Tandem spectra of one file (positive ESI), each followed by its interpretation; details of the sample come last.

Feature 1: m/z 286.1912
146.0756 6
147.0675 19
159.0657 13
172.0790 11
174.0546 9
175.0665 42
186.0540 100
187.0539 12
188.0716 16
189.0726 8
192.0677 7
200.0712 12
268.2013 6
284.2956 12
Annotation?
Probably not a sample metabolite as such: calcium adduct ion, CaC13H30N2O2+. Estimated probability 0.54. Elutes at 405 s.

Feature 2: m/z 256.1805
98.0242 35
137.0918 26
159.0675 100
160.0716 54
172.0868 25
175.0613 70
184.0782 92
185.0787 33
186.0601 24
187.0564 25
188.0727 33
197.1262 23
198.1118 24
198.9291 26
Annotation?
Probably not a sample metabolite as such: calcium adduct ion, CaC12H28N2O+. A better scan would help confirm this. Estimated probability 0.73. Elutes at 239 s.

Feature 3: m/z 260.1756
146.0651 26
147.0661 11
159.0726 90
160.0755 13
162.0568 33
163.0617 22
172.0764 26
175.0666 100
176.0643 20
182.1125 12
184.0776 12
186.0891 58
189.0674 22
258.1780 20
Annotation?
Probably not a sample metabolite as such: calcium adduct ion, CaC15H26N+. Estimated probability 0.82. Elutes at 228 s.

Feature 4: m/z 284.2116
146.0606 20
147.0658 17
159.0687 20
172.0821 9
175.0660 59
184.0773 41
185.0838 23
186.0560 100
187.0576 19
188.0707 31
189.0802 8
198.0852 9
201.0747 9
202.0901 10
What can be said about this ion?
Probably not a sample metabolite as such: calcium adduct ion, CaC14H32N2O+. A better scan would help confirm this. Estimated probability 0.81. Elutes at 282 s.

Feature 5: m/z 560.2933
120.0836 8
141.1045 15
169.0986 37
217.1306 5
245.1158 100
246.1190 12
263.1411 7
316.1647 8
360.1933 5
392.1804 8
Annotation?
C24H42N5O10+; most likely C24H41N5O10 as [M+H]+. No structure assigned. A better scan would help confirm this. Estimated probability 0.79. Elutes at 143 s.
Ranked candidates for C24H41N5O10 [M+H]+: CCC(C)C(NC(=O)C(CCC(=O)O)NC(=O)C(N)C(C)O)C(=O)N1CCCC1C(=O)NC(C(=O)O)C(C)O (in silico), p=9%; CC(C)CC(NC(=O)C(CCC(=O)O)NC(=O)C(N)C(C)O)C(=O)N1CCCC1C(=O)NC(C(=O)O)C(C)O (in silico), p=5%; something else, p=86%
Peak formulas, by exact mass: m/z 392.1804 C14H26N5O8+; m/z 316.1647 C12H22N5O5+; m/z 217.1306 C8H17N4O3+; m/z 169.0986 C8H13N2O2+

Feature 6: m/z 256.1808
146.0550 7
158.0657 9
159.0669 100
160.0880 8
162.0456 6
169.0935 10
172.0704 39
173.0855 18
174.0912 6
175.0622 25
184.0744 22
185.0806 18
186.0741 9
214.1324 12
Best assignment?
Probably not a sample metabolite as such: calcium adduct ion, CaC12H28N2O+. A better scan would help confirm this. Estimated probability 0.67. Elutes at 243 s.

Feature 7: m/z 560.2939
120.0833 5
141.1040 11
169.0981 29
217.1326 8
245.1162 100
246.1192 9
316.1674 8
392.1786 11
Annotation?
C24H42N5O10+; most likely C24H41N5O10 as [M+H]+. No structure assigned. Likely class: Polypeptides. A better scan would help confirm this. Estimated probability 0.83. Elutes at 141 s.
Ranked candidates for C24H41N5O10 [M+H]+: CCC(C)C(NC(=O)C(CCC(=O)O)NC(=O)C(N)C(C)O)C(=O)N1CCCC1C(=O)NC(C(=O)O)C(C)O (in silico), p=10%; CC(C)CC(NC(=O)C(CCC(=O)O)NC(=O)C(N)C(C)O)C(=O)N1CCCC1C(=O)NC(C(=O)O)C(C)O (in silico), p=6%; something else, p=84%
Peak formulas, by exact mass: m/z 392.1786 C14H26N5O8+; m/z 245.1162 C15H17O3+; m/z 217.1326 C13H17N2O+; m/z 169.0981 C8H13N2O2+; m/z 141.1040 C7H13N2O+

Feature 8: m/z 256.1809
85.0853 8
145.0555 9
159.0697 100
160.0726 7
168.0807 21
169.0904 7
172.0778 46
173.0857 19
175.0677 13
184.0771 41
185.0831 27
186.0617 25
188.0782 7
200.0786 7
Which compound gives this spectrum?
Probably not a sample metabolite as such: calcium adduct ion, CaC12H28N2O+. A better scan would help confirm this. Estimated probability 0.74. Elutes at 251 s.

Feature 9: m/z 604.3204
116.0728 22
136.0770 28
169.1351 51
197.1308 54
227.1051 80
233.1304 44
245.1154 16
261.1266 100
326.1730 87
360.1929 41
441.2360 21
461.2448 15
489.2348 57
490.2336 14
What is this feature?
Tentatively CC(C)C(N)C(=O)N1CCCC1C(=O)NC(Cc1ccc(O)cc1)C(=O)N1CCCC1C(=O)NC(CCC(N)=O)C(=O)O or a related isomer (C29H42N6O8, [M+H]+). The selected precursor is its M+1 isotope peak. Estimated probability 0.56. Elutes at 135 s.

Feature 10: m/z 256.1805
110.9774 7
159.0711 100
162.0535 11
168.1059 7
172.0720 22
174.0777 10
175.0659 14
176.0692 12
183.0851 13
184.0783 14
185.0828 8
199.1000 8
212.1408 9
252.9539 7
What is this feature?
Probably not a sample metabolite as such: calcium adduct ion, CaC12H28N2O+. A better scan would help confirm this. Estimated probability 0.71. Elutes at 241 s.

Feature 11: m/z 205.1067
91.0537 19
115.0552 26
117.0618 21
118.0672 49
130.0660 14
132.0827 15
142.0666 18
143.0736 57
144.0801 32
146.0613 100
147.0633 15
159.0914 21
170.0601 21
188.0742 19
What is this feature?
Probably not a sample metabolite as such: calcium adduct ion, CaC6H19N3O2+. Estimated probability 0.71. Elutes at 100 s.

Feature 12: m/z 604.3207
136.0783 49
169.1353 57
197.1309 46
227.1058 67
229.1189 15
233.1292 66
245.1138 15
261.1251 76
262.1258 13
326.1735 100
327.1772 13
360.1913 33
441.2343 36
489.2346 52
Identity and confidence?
[M+H]+ of C29H42N6O8; probably CC(C)C(N)C(=O)N1CCCC1C(=O)NC(Cc1ccc(O)cc1)C(=O)N1CCCC1C(=O)NC(CCC(N)=O)C(=O)O or a near isomer. Likely class: Polypeptides. The selected precursor is its M+1 isotope peak. Estimated probability 0.72. Elutes at 139 s.

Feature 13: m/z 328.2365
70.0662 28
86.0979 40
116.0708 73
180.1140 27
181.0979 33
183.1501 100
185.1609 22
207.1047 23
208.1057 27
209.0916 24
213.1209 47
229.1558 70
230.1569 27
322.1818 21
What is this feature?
Ion formula probably C14H34NO7+. This spectrum alone may not be enough to confirm it. Some main peaks are unassigned, so the spectrum may be mixed. Elutes at 127 s.

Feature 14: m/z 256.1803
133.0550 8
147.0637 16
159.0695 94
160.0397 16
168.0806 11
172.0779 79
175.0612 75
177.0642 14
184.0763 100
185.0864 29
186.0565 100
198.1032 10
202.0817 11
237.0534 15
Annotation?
Probably not a sample metabolite as such: calcium adduct ion, CaC12H28N2O+. A better scan would help confirm this. Estimated probability 0.68. Elutes at 249 s.

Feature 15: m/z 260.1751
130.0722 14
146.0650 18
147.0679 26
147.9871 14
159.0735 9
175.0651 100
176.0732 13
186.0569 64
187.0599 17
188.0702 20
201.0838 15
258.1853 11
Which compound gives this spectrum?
Probably not a sample metabolite as such: calcium adduct ion, CaC11H28N2O2+. Estimated probability 0.64. Elutes at 264 s.

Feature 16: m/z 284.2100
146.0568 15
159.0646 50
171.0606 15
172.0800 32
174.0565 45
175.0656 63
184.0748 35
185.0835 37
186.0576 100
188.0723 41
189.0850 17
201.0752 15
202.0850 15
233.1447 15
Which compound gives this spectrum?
Probably not a sample metabolite as such: calcium adduct ion, CaC14H32N2O+. A better scan would help confirm this. Estimated probability 0.84. Elutes at 274 s.

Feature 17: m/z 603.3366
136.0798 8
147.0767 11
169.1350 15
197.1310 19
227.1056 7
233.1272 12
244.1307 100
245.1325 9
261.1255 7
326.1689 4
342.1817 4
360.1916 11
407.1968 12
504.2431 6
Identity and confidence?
Ion formula probably C26H47N6O10+. This ion alone may not settle the call. Estimated probability 0.50. Elutes at 129 s.
Peak formulas, by exact mass: m/z 504.2431 C24H34N5O7+; m/z 197.1310 C15H17+; m/z 169.1350 C9H17N2O+; m/z 147.0767 C5H11N2O3+

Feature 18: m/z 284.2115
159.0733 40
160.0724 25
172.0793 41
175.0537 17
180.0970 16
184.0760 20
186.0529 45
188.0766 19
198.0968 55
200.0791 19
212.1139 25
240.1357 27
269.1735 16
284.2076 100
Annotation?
Probably not a sample metabolite as such: calcium adduct ion, CaC14H32N2O+. A better scan would help confirm this. Estimated probability 0.88. Elutes at 270 s.

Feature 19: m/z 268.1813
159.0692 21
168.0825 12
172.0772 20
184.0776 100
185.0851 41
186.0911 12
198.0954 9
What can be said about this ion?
Probably not a sample metabolite as such: calcium adduct ion, CaC13H28N2O+. Estimated probability 0.77. Elutes at 260 s.

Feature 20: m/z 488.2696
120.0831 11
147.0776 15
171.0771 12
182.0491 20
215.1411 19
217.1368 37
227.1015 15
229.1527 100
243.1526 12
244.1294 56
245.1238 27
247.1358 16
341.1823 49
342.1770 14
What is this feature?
Ion formula probably C21H38N5O8+. This spectrum alone may not be enough to confirm it. Estimated probability 0.71. Elutes at 119 s.
Peak formulas, by exact mass: m/z 342.1770 C14H24N5O5+; m/z 245.1238 C9H17N4O4+; m/z 244.1294 C10H18N3O4+; m/z 229.1527 C11H21N2O3+; m/z 227.1015 C10H15N2O4+; m/z 171.0771 C7H11N2O3+; m/z 147.0776 C5H11N2O3+

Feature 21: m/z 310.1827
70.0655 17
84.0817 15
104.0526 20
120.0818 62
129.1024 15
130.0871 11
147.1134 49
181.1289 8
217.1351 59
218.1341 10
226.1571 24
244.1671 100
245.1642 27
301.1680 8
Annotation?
Ion formula probably C20H24NO2+. This spectrum alone may not be enough to confirm it. Estimated probability 0.53. Elutes at 147 s.
Peak formulas, by exact mass: m/z 244.1671 C16H22NO+; m/z 226.1571 C16H20N+; m/z 130.0871 C6H12NO2+; m/z 120.0818 C8H10N+; m/z 84.0817 C5H10N+; m/z 70.0655 C4H8N+

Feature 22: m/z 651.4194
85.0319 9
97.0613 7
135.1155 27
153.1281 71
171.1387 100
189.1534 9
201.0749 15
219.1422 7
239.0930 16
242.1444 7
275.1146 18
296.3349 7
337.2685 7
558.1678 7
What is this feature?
Ion formula probably C36H59O10+. A better scan would help confirm this. Estimated probability 0.52. Elutes at 289 s.
Peak formulas, by exact mass: m/z 275.1146 C12H19O7+; m/z 239.0930 C12H15O5+; m/z 201.0749 C9H13O5+; m/z 171.1387 C10H19O2+; m/z 153.1281 C10H17O+; m/z 135.1155 C10H15+

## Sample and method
Sample origin: Pseudomonas aeruginosa
Mass spectrometer: microTOF LC
Study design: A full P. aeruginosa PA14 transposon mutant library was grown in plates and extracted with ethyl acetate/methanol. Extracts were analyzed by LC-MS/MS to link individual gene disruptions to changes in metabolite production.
Extract: ethyl acetate/methanol
Genotype: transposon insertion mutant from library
Strain: PA14
Dataset: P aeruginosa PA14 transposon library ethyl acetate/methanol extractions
Keywords: proteomics
